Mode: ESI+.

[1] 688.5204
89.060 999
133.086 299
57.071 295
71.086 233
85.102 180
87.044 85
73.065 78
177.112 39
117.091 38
Low-mass fragments fit 133.086 C6H13O3+, 89.060 C4H9O2+, 87.044 C4H7O2+, 85.102 C6H13+, 73.065 C4H9O+, 71.086 C5H11+. Retention time: 6.7 min.

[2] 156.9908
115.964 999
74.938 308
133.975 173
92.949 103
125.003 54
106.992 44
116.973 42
Likely inorganic or metal-containing ion. (p = 0.80). Retention time: 6.6 min.

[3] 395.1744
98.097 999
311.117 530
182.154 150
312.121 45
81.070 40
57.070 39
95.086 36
Low-mass fragments fit 98.097 C6H12N+. Retention time: 6.7 min.

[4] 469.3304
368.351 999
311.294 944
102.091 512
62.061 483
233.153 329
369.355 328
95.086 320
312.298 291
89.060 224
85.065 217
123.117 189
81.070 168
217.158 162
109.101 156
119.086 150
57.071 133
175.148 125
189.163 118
Low-mass fragments fit 123.117 C9H15+, 119.086 C9H11+, 109.101 C8H13+, 102.091 C5H12NO+, 95.086 C7H11+, 89.060 C4H9O2+, 85.065 C5H9O+, 81.070 C6H9+, 62.061 C2H8NO+. Retention time: 6.7 min.

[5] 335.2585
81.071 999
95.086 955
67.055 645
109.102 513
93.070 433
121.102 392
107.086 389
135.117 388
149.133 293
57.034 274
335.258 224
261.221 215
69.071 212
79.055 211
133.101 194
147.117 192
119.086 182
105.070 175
Low-mass fragments fit 149.133 C11H17+, 147.117 C11H15+, 135.117 C10H15+, 133.101 C10H13+, 121.102 C9H13+, 119.086 C9H11+, 109.102 C8H13+, 107.086 C8H11+, 105.070 C8H9+, 95.086 C7H11+, 93.070 C7H9+, 81.071 C6H9+, 79.055 C6H7+. Retention time: 6.5 min.

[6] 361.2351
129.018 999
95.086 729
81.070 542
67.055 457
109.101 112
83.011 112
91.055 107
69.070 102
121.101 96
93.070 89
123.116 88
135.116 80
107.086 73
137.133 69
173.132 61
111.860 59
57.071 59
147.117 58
Low-mass fragments fit 147.117 C11H15+, 137.133 C10H17+, 129.018 C5H5O4+, 121.101 C9H13+, 109.101 C8H13+, 107.086 C8H11+, 95.086 C7H11+, 93.070 C7H9+, 91.055 C7H7+, 81.070 C6H9+, 69.070 C5H9+, 67.055 C5H7+. Retention time: 6.6 min.

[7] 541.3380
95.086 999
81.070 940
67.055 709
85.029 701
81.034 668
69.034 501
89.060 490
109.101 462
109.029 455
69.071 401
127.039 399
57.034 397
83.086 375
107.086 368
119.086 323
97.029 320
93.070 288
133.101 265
Low-mass fragments fit 133.101 C10H13+, 127.039 C6H7O3+, 119.086 C9H11+, 109.101 C8H13+, 109.029 C6H5O2+, 107.086 C8H11+, 97.029 C5H5O2+, 95.086 C7H11+, 93.070 C7H9+, 89.060 C4H9O2+, 85.029 C4H5O2+, 83.086 C6H11+, 81.070 C6H9+, 81.034 C5H5O+. Retention time: 6.6 min.

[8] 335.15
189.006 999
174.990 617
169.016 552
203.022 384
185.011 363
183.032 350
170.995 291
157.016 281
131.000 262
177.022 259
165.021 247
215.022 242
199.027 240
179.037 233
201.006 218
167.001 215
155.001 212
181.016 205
Reads as nickel adduct ion (NiC16H27N3O+). (p = 0.84). Retention time: 6.6 min.

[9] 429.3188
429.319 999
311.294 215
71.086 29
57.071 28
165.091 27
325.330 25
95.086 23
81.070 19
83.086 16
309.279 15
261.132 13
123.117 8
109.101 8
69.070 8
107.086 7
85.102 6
Low-mass fragments fit 165.091 C10H13O2+, 95.086 C7H11+, 83.086 C6H11+, 81.070 C6H9+. Retention time: 6.6 min.

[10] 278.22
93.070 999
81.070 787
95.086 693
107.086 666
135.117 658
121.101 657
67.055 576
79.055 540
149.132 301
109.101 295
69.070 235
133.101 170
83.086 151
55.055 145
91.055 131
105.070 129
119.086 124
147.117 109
Ion formula probably C18H29O2+. What was isolated is the M+1 isotope of that ion. (p = 0.90). Retention time: 6.7 min.

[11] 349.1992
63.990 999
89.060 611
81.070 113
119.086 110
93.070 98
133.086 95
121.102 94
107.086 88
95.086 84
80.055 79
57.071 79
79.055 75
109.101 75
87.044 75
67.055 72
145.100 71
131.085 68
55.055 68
Low-mass fragments fit 133.086 C6H13O3+, 131.085 C10H11+, 121.102 C9H13+, 119.086 C9H11+, 109.101 C8H13+, 107.086 C8H11+, 95.086 C7H11+, 93.070 C7H9+, 89.060 C4H9O2+, 87.044 C4H7O2+, 81.070 C6H9+, 67.055 C5H7+. Retention time: 6.6 min.

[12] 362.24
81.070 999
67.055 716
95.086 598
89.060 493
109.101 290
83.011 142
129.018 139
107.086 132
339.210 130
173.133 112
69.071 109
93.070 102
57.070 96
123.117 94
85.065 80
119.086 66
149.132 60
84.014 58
Low-mass fragments fit 129.018 C5H5O4+, 123.117 C9H15+, 119.086 C9H11+, 109.101 C8H13+, 107.086 C8H11+, 95.086 C7H11+, 93.070 C7H9+, 89.060 C4H9O2+, 85.065 C5H9O+, 81.070 C6H9+, 67.055 C5H7+, 57.070 C4H9+. Retention time: 6.6 min.

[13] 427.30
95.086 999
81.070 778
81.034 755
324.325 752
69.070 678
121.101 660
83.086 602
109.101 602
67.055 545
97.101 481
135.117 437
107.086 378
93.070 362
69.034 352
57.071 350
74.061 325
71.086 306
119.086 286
Low-mass fragments fit 135.117 C10H15+, 121.101 C9H13+, 119.086 C9H11+, 109.101 C8H13+, 107.086 C8H11+, 97.101 C7H13+, 95.086 C7H11+, 93.070 C7H9+, 83.086 C6H11+, 81.070 C6H9+, 81.034 C5H5O+, 74.061 C3H8NO+, 71.086 C5H11+, 69.070 C5H9+, 69.034 C4H5O+, 67.055 C5H7+. Retention time: 6.7 min.

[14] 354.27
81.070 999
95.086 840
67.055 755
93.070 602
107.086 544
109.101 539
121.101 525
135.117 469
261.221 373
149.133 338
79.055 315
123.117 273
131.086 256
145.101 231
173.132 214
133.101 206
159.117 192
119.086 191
Low-mass fragments fit 149.133 C11H17+, 145.101 C11H13+, 135.117 C10H15+, 133.101 C10H13+, 131.086 C10H11+, 123.117 C9H15+, 121.101 C9H13+, 119.086 C9H11+, 109.101 C8H13+, 107.086 C8H11+, 95.086 C7H11+, 93.070 C7H9+, 81.070 C6H9+, 79.055 C6H7+. Retention time: 6.5 min.

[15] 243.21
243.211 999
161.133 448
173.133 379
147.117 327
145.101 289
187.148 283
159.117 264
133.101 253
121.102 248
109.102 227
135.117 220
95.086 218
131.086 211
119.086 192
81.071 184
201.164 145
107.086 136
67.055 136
Low-mass fragments fit 173.133 C13H17+, 161.133 C12H17+, 159.117 C12H15+, 147.117 C11H15+, 145.101 C11H13+, 135.117 C10H15+, 133.101 C10H13+, 131.086 C10H11+, 121.102 C9H13+, 119.086 C9H11+, 109.102 C8H13+, 107.086 C8H11+, 95.086 C7H11+, 81.071 C6H9+. Retention time: 6.5 min.

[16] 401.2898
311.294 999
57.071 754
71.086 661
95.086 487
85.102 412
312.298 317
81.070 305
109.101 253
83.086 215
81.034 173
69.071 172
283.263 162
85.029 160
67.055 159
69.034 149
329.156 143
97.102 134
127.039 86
Low-mass fragments fit 127.039 C6H7O3+, 109.101 C8H13+, 97.102 C7H13+, 95.086 C7H11+, 85.102 C6H13+, 85.029 C4H5O2+, 83.086 C6H11+, 81.070 C6H9+, 81.034 C5H5O+, 71.086 C5H11+, 69.034 C4H5O+. Retention time: 6.5 min.

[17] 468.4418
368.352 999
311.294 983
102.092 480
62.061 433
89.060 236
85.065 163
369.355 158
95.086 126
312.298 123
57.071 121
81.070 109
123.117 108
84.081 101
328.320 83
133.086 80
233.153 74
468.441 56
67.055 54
Low-mass fragments fit 133.086 C6H13O3+, 123.117 C9H15+, 102.092 C5H12NO+, 95.086 C7H11+, 89.060 C4H9O2+, 85.065 C5H9O+, 84.081 C5H10N+, 81.070 C6H9+, 67.055 C5H7+. Retention time: 6.7 min.

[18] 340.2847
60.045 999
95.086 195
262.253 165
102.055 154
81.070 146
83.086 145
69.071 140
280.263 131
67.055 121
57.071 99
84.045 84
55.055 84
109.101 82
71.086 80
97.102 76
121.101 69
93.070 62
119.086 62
Low-mass fragments fit 121.101 C9H13+, 119.086 C9H11+, 109.101 C8H13+, 102.055 C4H8NO2+, 97.102 C7H13+, 95.086 C7H11+, 93.070 C7H9+, 84.045 C4H6NO+, 83.086 C6H11+, 81.070 C6H9+, 71.086 C5H11+, 69.071 C5H9+. Retention time: 6.6 min.

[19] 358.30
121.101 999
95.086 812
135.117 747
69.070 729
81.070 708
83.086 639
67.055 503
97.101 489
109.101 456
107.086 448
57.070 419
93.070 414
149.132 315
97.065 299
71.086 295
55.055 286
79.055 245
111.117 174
Low-mass fragments fit 135.117 C10H15+, 121.101 C9H13+, 111.117 C8H15+, 109.101 C8H13+, 107.086 C8H11+, 97.101 C7H13+, 97.065 C6H9O+, 95.086 C7H11+, 93.070 C7H9+, 83.086 C6H11+, 81.070 C6H9+, 79.055 C6H7+, 71.086 C5H11+, 69.070 C5H9+, 67.055 C5H7+, 57.070 C4H9+, 55.055 C4H7+. Retention time: 6.7 min.

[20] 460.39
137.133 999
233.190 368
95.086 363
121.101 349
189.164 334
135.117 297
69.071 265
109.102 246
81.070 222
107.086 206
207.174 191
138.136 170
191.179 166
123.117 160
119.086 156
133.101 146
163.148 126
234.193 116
Low-mass fragments fit 163.148 C12H19+, 137.133 C10H17+, 135.117 C10H15+, 133.101 C10H13+, 123.117 C9H15+, 121.101 C9H13+, 119.086 C9H11+, 109.102 C8H13+, 107.086 C8H11+, 95.086 C7H11+, 81.070 C6H9+, 69.071 C5H9+. Retention time: 6.6 min.

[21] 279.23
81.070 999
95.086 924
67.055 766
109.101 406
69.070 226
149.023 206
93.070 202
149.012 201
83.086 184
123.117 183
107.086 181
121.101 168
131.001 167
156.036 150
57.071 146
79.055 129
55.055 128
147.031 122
Low-mass fragments fit 123.117 C9H15+, 83.086 C6H11+, 79.055 C6H7+, 69.070 C5H9+, 67.055 C5H7+. Retention time: 6.7 min.

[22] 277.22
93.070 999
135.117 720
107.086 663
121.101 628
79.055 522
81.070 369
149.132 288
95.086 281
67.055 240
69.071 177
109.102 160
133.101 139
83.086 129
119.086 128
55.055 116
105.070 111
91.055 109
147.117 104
Low-mass fragments fit 69.071 C5H9+. Retention time: 6.7 min.

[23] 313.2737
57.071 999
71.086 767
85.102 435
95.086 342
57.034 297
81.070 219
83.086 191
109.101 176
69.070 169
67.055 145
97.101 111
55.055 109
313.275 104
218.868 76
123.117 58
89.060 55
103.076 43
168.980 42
Low-mass fragments fit 123.117 C9H15+, 109.101 C8H13+, 97.101 C7H13+, 95.086 C7H11+, 89.060 C4H9O2+, 85.102 C6H13+, 83.086 C6H11+, 81.070 C6H9+, 71.086 C5H11+, 69.070 C5H9+. Retention time: 6.5 min.

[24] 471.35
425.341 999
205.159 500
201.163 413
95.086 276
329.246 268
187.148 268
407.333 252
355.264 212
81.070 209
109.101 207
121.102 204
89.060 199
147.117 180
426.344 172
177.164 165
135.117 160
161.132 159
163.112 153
Low-mass fragments fit 163.112 C11H15O+, 161.132 C12H17+, 147.117 C11H15+, 135.117 C10H15+, 121.102 C9H13+, 109.101 C8H13+, 95.086 C7H11+, 89.060 C4H9O2+, 81.070 C6H9+. Retention time: 6.7 min.

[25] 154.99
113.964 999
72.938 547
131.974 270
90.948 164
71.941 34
Likely inorganic or metal-containing ion. (p = 0.80). Retention time: 6.7 min.

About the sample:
Species: Euphorbiaceae
Instrument: Q-Exactive Plus
Preparation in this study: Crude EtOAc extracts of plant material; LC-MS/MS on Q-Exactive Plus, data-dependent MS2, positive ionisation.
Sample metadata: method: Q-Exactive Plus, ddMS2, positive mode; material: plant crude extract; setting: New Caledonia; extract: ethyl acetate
Project: New Caledonian Euphorbiaceae part2
Repository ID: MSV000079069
